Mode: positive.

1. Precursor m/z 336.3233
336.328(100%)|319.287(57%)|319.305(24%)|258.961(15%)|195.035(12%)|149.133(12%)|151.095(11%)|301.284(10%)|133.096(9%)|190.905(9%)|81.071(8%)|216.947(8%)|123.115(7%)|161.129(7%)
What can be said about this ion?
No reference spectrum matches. No confident formula. Fragments with one fitting formula: 149.133 C11H17+, 133.096 C5H13N2O2+, 81.071 C6H9+. Retention time: 2.8 min.

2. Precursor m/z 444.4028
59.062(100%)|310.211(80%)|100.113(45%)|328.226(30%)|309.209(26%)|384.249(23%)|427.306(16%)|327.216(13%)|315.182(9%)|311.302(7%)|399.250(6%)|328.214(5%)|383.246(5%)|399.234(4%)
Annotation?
Best ion formula, uncertain: C26H54NO4+. This spectrum alone may not be enough to confirm it. Retention time: 3.3 min.

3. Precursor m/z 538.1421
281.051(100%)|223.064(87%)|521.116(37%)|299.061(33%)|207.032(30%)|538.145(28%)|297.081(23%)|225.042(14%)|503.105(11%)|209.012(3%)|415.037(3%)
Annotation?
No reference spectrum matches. No confident formula. Losses from the precursor: NH3 to 521.116, H2O + NH3 to 503.105. Retention time: 4.1 min.

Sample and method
Organism: Homo sapiens
Run details: method: positive mode; material: lipid standards; run type: standard
Study: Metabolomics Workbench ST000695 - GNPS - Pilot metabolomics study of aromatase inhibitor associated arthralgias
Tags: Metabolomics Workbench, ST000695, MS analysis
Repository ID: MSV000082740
